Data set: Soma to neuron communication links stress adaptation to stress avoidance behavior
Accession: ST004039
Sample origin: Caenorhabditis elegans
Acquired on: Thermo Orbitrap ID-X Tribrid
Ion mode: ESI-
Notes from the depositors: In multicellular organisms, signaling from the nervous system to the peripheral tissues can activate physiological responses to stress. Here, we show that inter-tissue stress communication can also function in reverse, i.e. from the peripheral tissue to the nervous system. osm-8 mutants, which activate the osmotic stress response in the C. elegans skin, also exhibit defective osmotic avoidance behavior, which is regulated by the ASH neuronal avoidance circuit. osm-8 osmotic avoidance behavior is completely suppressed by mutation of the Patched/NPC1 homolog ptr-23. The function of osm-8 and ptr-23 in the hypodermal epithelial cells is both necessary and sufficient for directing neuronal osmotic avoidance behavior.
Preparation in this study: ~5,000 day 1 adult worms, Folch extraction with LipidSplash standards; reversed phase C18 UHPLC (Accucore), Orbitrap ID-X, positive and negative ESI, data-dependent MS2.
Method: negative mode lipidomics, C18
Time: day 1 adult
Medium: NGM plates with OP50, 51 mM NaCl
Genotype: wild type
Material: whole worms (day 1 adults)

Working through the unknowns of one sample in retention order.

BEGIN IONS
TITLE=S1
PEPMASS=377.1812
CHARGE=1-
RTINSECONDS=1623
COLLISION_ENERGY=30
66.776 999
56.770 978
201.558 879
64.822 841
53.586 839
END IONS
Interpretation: Ion formula probably C17H29O9-. This scan alone may not settle the call. Much of the strong signal is not assigned to this ion.

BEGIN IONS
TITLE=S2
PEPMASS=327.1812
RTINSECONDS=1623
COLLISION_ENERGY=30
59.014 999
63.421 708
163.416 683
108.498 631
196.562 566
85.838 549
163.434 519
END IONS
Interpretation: Ion formula probably C17H27O6-. This scan alone may not settle the call. Much of the strong signal is not assigned to this ion. The spectrum may be mixed.

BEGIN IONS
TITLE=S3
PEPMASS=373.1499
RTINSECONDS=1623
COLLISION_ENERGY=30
59.014 999 C2H3O2-
87.009 261 C3H3O3-
177.047 237
197.769 228
222.963 214
113.061 211 C6H9O2-
286.117 211
272.838 210
END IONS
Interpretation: Composition C17H25O9-; not identified further. This scan alone may not settle the call. The spectrum may be mixed.

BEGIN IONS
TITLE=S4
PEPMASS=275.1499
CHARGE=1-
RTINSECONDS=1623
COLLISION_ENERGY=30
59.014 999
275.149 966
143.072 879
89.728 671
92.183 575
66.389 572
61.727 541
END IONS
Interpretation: Composition C13H23O6-; not identified further.

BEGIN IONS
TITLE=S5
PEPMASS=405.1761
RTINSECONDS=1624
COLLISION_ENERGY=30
59.014 999 C2H3O2-
80.162 264
113.061 256 C6H9O2-
80.289 247
241.657 235
63.603 234
END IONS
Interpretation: Ion formula probably C18H29O10-. The spectrum may be mixed.

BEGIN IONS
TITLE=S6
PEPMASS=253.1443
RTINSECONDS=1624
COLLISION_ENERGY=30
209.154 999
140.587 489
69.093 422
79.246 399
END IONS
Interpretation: Composition C14H21O4-; not identified further. This scan alone may not settle the call. The spectrum may be mixed.

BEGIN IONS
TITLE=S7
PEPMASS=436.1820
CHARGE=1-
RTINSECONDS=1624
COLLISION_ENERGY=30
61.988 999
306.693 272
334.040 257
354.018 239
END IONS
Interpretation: Ion formula probably C18H30NO11-. The spectrum may be mixed.

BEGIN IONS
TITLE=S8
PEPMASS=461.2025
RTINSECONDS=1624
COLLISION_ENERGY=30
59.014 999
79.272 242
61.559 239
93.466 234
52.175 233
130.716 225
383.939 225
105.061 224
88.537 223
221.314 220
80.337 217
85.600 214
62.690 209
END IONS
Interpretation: Ion formula probably C21H33O11-. This scan alone may not settle the call. Much of the strong signal is not assigned to this ion. The spectrum may be mixed.

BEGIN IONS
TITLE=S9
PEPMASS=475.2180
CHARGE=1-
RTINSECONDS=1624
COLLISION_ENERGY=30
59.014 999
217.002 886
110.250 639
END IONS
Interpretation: Ion formula probably C22H35O11-. Another ion of the same compound would help confirm this. Much of the strong signal is not assigned to this ion. The spectrum may be mixed.

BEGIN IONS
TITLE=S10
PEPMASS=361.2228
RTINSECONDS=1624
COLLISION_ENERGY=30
59.014 999 C2H3O2-
66.733 348
67.550 295
END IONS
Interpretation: Composition C18H33O7-; not identified further. This scan alone may not settle the call. The spectrum may be mixed.

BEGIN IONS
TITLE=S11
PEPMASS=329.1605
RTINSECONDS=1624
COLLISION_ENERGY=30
59.014 999 C2H3O2-
329.162 767 C16H25O7- precursor
87.009 335 C3H3O3-
143.071 324 C7H11O3-
121.157 242
135.065 221
89.099 209
102.021 203
END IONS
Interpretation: Ion formula probably C16H25O7-. This scan alone may not settle the call.

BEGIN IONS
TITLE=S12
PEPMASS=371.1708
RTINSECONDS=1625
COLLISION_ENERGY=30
59.014 999 C2H3O2-
143.073 443
73.030 387 C3H5O2-
END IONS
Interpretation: Ion formula probably C18H27O8-. The spectrum may be mixed.

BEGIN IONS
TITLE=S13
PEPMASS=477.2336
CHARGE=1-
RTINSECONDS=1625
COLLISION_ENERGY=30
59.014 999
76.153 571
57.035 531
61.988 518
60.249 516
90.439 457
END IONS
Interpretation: Composition C22H37O11-; not identified further. This scan alone may not settle the call. Much of the strong signal is not assigned to this ion.

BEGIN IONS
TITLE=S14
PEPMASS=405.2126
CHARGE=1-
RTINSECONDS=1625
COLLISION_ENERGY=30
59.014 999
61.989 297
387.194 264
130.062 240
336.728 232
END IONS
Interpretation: Ion formula probably C19H33O9-. Much of the strong signal is not assigned to this ion. The spectrum may be mixed.

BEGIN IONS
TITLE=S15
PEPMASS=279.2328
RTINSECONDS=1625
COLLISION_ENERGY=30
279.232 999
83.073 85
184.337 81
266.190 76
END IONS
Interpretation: Composition C18H31O2-; not identified further. This scan alone may not settle the call.
